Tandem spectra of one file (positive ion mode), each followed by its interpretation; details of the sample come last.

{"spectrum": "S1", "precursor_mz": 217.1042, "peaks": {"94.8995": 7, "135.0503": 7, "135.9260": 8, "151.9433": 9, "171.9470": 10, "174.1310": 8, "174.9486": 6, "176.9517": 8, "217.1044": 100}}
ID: Likely inorganic or metal-containing ion. A better scan would help confirm this. It comes off at 12.5 min.

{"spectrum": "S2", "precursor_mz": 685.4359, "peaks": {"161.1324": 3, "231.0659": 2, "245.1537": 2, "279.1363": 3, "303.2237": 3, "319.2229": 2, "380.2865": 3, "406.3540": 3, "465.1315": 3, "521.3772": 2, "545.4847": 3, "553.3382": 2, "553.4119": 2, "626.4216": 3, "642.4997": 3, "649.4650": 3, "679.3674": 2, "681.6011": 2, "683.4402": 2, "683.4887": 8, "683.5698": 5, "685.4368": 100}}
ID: Tentative composition C42H63NaO4P+. This ion alone may not settle the call. It comes off at 12.4 min.

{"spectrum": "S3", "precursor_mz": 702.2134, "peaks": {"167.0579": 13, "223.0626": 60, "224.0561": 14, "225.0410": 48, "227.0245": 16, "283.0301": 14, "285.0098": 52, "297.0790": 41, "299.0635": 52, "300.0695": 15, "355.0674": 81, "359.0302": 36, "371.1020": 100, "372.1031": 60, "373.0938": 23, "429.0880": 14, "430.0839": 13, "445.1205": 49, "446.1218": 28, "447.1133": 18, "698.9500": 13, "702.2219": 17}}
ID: Likely siloxane background ion. It comes off at 12.2 min.

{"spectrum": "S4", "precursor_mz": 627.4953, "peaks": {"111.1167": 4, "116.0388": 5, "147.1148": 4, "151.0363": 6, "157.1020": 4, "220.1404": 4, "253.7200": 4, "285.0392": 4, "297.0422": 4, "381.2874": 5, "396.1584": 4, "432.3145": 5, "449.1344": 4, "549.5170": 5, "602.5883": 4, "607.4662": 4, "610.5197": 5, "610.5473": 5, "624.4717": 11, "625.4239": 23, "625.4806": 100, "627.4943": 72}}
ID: Tentative composition C38H68NaO5+. This ion alone may not settle the call. It comes off at 12.6 min.

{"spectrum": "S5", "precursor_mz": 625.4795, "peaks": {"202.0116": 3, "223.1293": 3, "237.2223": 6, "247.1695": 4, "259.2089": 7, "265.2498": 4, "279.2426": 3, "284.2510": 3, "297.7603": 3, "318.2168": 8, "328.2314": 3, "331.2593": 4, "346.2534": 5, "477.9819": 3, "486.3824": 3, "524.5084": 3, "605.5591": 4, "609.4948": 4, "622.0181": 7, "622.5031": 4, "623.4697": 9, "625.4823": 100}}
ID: Tentative composition C40H65O5+. A better scan would help confirm this. It comes off at 12.7 min.

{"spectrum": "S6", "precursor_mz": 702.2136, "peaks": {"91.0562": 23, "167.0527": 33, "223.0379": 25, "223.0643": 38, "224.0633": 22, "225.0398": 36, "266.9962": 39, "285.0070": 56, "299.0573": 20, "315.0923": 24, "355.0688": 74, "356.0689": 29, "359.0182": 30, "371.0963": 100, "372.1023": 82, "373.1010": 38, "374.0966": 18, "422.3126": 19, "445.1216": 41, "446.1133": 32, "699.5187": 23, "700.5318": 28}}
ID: Likely siloxane background ion. A better scan would help confirm this. It comes off at 12.2 min.

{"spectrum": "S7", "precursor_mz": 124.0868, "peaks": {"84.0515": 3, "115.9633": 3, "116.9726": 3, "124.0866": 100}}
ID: Tentative composition C6H10N3+. It comes off at 12.2 min.

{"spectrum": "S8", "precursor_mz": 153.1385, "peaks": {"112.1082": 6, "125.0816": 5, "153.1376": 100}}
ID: Tentative composition C9H17N2+. A better scan would help confirm this. It comes off at 12.7 min.

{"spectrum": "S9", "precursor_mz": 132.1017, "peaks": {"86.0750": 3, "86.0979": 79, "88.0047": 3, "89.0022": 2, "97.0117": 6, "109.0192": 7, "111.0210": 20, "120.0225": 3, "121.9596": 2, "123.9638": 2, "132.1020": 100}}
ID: The ion is C6H14NO2+. A better scan would help confirm this. It comes off at 12.4 min.

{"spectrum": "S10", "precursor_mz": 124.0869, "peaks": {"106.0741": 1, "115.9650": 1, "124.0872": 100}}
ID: The ion is C6H10N3+. A better scan would help confirm this. It comes off at 12.2 min.

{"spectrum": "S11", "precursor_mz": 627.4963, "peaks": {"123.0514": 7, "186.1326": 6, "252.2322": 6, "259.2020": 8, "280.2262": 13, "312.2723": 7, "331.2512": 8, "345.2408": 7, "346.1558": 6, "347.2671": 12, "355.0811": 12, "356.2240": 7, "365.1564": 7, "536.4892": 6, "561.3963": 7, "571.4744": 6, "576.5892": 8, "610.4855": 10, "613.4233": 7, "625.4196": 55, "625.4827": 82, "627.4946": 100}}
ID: Tentative composition C38H68NaO5+. This ion alone may not settle the call. It comes off at 12.6 min.

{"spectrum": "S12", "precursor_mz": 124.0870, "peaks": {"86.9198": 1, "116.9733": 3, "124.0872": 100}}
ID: The ion is C6H10N3+. A better scan would help confirm this. It comes off at 12.4 min.

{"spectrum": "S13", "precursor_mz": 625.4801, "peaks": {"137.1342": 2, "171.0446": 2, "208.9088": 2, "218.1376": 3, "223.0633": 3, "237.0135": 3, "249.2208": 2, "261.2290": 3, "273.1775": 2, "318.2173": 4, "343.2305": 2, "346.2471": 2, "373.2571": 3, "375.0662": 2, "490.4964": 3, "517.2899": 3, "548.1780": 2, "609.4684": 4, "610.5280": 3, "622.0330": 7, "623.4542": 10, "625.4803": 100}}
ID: Tentative composition C40H65O5+. A better scan would help confirm this. It comes off at 12.7 min.

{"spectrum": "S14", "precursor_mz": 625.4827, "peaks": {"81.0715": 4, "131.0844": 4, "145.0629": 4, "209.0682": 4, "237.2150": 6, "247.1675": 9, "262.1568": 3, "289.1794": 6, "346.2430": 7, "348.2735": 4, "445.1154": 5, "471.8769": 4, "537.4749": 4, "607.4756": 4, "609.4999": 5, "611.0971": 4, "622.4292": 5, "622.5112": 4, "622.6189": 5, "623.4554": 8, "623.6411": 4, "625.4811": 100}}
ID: Tentative composition C40H65O5+. A better scan would help confirm this. It comes off at 12.7 min.

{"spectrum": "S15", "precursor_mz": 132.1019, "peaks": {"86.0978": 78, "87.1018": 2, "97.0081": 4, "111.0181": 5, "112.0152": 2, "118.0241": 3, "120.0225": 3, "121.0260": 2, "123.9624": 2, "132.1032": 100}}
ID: The ion is C6H14NO2+. A better scan would help confirm this. It comes off at 12.4 min.

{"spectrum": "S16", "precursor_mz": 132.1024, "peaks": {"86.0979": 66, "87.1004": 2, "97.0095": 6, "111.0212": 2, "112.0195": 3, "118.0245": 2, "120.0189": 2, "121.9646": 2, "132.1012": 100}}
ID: The ion is C6H14NO2+. A better scan would help confirm this. It comes off at 12.4 min.

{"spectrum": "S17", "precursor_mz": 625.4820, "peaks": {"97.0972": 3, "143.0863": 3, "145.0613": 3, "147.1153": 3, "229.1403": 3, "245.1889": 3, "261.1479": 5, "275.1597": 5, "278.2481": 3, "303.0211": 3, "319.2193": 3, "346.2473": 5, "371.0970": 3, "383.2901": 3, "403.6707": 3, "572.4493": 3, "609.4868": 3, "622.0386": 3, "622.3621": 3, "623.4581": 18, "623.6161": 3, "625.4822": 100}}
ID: Tentative composition C40H65O5+. A better scan would help confirm this. It comes off at 12.6 min.

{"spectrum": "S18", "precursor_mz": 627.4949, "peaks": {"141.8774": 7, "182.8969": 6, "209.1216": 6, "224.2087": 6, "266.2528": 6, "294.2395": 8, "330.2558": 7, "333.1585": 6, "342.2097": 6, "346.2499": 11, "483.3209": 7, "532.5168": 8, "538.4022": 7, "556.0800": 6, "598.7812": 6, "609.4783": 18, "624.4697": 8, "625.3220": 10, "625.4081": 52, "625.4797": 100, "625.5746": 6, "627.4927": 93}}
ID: Tentative composition C38H68NaO5+. This ion alone may not settle the call. It comes off at 12.6 min.

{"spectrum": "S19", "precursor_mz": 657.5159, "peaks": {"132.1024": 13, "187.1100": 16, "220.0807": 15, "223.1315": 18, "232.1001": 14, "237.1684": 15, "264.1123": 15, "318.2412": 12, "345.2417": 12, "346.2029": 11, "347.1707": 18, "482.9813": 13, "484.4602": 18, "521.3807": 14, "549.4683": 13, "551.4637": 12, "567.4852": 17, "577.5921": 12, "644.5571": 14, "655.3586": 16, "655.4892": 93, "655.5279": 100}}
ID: Fragments with one fitting formula: 132.1024 C6H14NO2+. It comes off at 12.5 min.

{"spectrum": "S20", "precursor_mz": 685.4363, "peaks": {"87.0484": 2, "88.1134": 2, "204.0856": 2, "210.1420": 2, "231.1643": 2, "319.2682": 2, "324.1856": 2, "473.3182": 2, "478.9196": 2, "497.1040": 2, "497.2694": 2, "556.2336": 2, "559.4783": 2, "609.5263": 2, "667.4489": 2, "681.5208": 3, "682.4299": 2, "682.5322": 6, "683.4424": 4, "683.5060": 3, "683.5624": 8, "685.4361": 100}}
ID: The ion is C42H63NaO4P+. This ion alone may not settle the call. It comes off at 12.4 min.

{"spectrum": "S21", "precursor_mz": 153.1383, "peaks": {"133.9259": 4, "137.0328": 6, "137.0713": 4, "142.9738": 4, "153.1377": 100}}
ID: Tentative composition C9H17N2+. It comes off at 12.6 min.

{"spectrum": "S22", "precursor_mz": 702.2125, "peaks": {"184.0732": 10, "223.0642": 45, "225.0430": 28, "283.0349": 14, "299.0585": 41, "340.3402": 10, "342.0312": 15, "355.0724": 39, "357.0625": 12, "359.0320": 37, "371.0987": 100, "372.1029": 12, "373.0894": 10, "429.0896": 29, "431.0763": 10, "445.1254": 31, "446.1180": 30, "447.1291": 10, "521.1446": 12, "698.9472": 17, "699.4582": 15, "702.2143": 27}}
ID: Likely siloxane background ion. A better scan would help confirm this. It comes off at 12.2 min.

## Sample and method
Organism: Mus musculus
Mass spectrometer: maXis
Preparation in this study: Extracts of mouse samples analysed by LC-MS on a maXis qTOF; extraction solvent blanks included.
Model: STAM
Genotype: Pigr knockout
Study: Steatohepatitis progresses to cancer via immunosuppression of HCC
Keywords: HCC, NAFLD, NASH
MassIVE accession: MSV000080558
